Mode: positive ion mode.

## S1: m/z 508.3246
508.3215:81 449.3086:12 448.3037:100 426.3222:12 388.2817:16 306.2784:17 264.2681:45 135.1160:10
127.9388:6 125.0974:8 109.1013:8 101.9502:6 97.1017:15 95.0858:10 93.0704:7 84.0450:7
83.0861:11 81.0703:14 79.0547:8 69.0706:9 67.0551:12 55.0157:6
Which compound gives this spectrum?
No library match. No confident formula. Neutral losses: C2H4O2 to 448.3037. Small ions: 109.1013 C8H13+, 97.1017 C7H13+, 95.0858 C7H11+, 93.0704 C7H9+, 84.0450 C4H6NO+, 83.0861 C6H11+, 81.0703 C6H9+, 79.0547 C6H7+. tR 488 s.

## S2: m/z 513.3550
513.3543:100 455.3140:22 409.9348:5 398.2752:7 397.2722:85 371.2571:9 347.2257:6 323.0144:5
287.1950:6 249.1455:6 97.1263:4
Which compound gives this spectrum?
Ion formula probably C30H50NaO5+. Confidence 0.71. tR 455 s.
Peaks: 371.2571: C22H36NaO3+; 397.2722: C24H38NaO3+; 455.3140: C27H44NaO4+ loss of C3H6O; 513.3543: C30H50NaO5+ precursor

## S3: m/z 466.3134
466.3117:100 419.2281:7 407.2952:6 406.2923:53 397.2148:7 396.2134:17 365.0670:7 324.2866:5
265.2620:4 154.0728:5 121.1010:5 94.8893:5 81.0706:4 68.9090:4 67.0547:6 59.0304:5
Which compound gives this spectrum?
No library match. No confident formula. Neutral losses: C2H4O2 to 406.2923. Small ions: 121.1010 C9H13+, 67.0547 C5H7+. tR 449 s.

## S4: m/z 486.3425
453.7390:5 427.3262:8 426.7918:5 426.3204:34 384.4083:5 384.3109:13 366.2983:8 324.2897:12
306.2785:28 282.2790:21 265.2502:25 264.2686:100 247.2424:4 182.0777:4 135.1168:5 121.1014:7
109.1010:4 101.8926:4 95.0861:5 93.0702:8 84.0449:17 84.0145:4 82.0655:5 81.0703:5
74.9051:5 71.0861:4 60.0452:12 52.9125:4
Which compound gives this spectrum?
Tentatively [(2S,3S,4R)-2-acetamido-3,4-diacetyloxyoctadecyl] acetate, CCCCCCCCCCCCCCC(OC(C)=O)C(OC(C)=O)C(COC(C)=O)NC(C)=O or a related isomer (C26H47NO7, [M+H]+). Class: Carboxylic acids and derivatives. Confidence 0.51. tR 490 s.
Peaks: 60.0452: C2H6NO+; 71.0861: C5H11+; 81.0703: C6H9+; 82.0655: C5H8N+; 84.0449: C4H6NO+; 93.0702: C7H9+; 95.0861: C7H11+; 109.1010: C8H13+; 121.1014: C9H13+; 135.1168: C10H15+; 264.2686: C18H34N+; 282.2790: C18H36NO+; 324.2897: C20H38NO2+; 384.3109: C22H42NO4+
Possible structures for C26H47NO7 [M+H]+ (probability): [(2S,3S,4R)-2-acetamido-3,4-diacetyloxyoctadecyl] acetate, CCCCCCCCCCCCCCC(OC(C)=O)C(OC(C)=O)C(COC(C)=O)NC(C)=O, p=32%; CC(=O)NC(COC(C)=O)C(OC(C)=O)C(CCCCCCCCCCCC(C)C)OC(C)=O (in silico), p=6%; other, p=62%

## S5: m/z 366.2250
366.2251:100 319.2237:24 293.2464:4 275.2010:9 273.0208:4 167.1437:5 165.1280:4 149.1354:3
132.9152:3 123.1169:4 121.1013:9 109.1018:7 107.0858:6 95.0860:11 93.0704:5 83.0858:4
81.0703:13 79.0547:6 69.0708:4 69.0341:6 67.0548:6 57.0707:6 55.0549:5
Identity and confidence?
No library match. No confident formula. Small ions: 167.1437 C11H19O+, 165.1280 C11H17O+, 123.1169 C9H15+, 121.1013 C9H13+, 109.1018 C8H13+, 107.0858 C8H11+, 95.0860 C7H11+, 93.0704 C7H9+, 83.0858 C6H11+, 81.0703 C6H9+, 79.0547 C6H7+, 69.0341 C4H5O+, 67.0548 C5H7+. tR 407 s.

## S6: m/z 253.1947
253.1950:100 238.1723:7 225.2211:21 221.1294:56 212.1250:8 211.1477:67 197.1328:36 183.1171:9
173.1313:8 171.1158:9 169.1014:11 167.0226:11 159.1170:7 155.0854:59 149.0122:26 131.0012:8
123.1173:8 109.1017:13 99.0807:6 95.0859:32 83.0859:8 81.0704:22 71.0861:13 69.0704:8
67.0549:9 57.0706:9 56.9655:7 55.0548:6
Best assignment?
Ion formula probably C19H25+. Confidence 0.71. tR 415 s.
Peaks: 55.0548: C4H7+; 57.0706: C4H9+; 67.0549: C5H7+; 69.0704: C5H9+; 71.0861: C5H11+; 81.0704: C6H9+; 83.0859: C6H11+; 95.0859: C7H11+; 109.1017: C8H13+; 123.1173: C9H15+; 155.0854: C12H11+ loss of C7H14; 159.1170: C12H15+ loss of C7H10; 169.1014: C13H13+ loss of C6H12; 183.1171: C14H15+ loss of C5H10; 197.1328: C15H17+ loss of C4H8; 211.1477: C16H19+ loss of C3H6; 238.1723: C18H22+•; 253.1950: C19H25+ precursor

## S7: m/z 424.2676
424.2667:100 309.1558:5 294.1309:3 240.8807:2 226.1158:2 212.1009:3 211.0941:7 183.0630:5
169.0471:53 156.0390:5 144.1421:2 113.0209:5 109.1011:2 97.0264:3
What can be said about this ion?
Ion formula probably C21H39NNaO6+. This scan alone may not settle the call. Confidence 0.89. tR 422 s.
Peaks: 97.0264: C3H6NaO2+; 113.0209: C3H6NaO3+; 169.0471: C6H10NaO4+; 183.0630: C7H12NaO4+; 211.0941: C9H16NaO4+; 294.1309: C13H21NNaO5+; 424.2667: C21H39NNaO6+ precursor

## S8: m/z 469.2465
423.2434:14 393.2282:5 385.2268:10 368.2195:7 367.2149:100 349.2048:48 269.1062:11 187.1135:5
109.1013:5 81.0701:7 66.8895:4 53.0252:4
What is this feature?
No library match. No confident formula. Neutral losses: CH2O2 to 423.2434. Small ions: 81.0701 C6H9+. tR 420 s.

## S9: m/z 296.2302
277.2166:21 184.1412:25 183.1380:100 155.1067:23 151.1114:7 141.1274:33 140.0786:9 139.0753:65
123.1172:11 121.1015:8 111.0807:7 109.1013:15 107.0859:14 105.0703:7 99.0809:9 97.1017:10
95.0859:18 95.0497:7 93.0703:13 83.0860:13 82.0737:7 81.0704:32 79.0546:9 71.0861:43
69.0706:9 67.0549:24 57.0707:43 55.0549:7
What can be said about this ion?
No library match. No confident formula. Small ions: 141.1274 C9H17O+, 99.0809 C6H11O+, 97.1017 C7H13+, 95.0859 C7H11+, 95.0497 C6H7O+, 93.0703 C7H9+, 83.0860 C6H11+, 81.0704 C6H9+, 79.0546 C6H7+, 71.0861 C5H11+. tR 434 s.

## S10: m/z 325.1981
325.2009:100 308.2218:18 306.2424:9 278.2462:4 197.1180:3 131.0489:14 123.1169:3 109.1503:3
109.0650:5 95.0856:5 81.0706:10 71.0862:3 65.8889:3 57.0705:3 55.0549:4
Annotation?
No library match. No confident formula. Small ions: 123.1169 C9H15+, 109.0650 C7H9O+, 95.0856 C7H11+. tR 432 s.

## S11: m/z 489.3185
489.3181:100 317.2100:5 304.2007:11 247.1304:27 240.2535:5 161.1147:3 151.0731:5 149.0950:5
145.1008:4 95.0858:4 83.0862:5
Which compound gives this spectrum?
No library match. No confident formula. Small ions: 95.0858 C7H11+, 83.0862 C6H11+. tR 404 s.

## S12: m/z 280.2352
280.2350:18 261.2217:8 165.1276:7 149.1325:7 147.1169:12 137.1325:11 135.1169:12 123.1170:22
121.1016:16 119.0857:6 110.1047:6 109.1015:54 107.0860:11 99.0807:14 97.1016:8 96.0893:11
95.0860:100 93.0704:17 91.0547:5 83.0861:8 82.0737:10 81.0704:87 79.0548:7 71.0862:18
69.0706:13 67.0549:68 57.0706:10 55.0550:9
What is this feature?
Ion formula C18H31O2+; adduct and structure open. Class: Fatty Acyls. What was isolated is the M+1 isotope of that ion. Confidence 0.97. tR 406 s.

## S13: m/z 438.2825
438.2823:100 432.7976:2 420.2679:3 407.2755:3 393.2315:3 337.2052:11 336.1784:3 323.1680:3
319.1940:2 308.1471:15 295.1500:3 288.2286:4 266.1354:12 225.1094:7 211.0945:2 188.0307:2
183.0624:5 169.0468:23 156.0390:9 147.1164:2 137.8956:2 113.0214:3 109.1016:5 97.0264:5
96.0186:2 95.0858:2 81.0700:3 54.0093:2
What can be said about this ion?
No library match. No confident formula. Small ions: 109.1016 C8H13+, 95.0858 C7H11+, 81.0700 C6H9+. tR 439 s.

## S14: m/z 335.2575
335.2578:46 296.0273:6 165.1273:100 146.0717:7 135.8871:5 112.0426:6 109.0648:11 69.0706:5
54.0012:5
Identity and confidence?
Ion formula probably C21H35O3+. Confidence 0.84. tR 463 s.
Peaks: 69.0706: C5H9+; 109.0648: C7H9O+; 165.1273: C11H17O+; 335.2578: C21H35O3+ precursor

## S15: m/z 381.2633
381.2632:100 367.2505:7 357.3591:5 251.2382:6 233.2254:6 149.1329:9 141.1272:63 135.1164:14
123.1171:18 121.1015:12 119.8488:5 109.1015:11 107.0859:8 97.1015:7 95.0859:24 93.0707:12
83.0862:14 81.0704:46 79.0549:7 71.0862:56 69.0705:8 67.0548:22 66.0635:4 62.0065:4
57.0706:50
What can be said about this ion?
Ion formula probably C22H37O5+. Confidence 0.70. tR 433 s.
Peaks: 57.0706: C4H9+; 67.0548: C5H7+; 69.0705: C5H9+; 71.0862: C5H11+; 79.0549: C6H7+; 81.0704: C6H9+; 83.0862: C6H11+; 93.0707: C7H9+; 95.0859: C7H11+; 97.1015: C7H13+; 107.0859: C8H11+; 109.1015: C8H13+; 121.1015: C9H13+; 123.1171: C9H15+; 135.1164: C10H15+; 141.1272: C9H17O+; 149.1329: C11H17+; 251.2382: C17H31O+; 381.2632: C22H37O5+ precursor

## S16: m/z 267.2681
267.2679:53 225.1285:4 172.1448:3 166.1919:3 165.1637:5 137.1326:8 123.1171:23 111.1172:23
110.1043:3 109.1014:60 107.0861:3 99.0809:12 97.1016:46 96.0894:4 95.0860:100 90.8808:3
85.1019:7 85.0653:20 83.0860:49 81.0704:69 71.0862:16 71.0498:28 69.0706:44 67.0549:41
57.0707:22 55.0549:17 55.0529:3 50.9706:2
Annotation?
Ion formula C18H35O+; adduct and structure open. Class: Fatty Acyls. Confidence 1.00. tR 406 s.
Peaks: 55.0549: C4H7+; 57.0707: C4H9+; 67.0549: C5H7+; 69.0706: C5H9+; 71.0498: C4H7O+; 71.0862: C5H11+; 81.0704: C6H9+; 83.0860: C6H11+; 85.0653: C5H9O+; 85.1019: C6H13+; 95.0860: C7H11+; 97.1016: C7H13+; 99.0809: C6H11O+; 109.1014: C8H13+; 111.1172: C8H15+; 123.1171: C9H15+; 137.1326: C10H17+; 165.1637: C12H21+; 267.2679: C18H35O+ precursor

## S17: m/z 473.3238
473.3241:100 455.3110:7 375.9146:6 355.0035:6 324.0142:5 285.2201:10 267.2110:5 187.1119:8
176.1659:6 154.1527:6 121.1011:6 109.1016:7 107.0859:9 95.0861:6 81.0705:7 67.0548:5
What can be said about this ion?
Ion formula probably C27H46NaO5+. This ion alone may not settle the call. Confidence 0.74. tR 428 s.
Peaks: 67.0548: C5H7+; 81.0705: C6H9+; 95.0861: C7H11+; 107.0859: C8H11+; 109.1016: C8H13+; 121.1011: C9H13+; 187.1119: C13H15O+; 285.2201: C18H30NaO+; 473.3241: C27H46NaO5+ precursor

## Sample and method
Acquired on: Q Exactive
Run type: blank
Method: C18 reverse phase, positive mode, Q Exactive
Study: ONR Primary - Stool and Plasma
Tags: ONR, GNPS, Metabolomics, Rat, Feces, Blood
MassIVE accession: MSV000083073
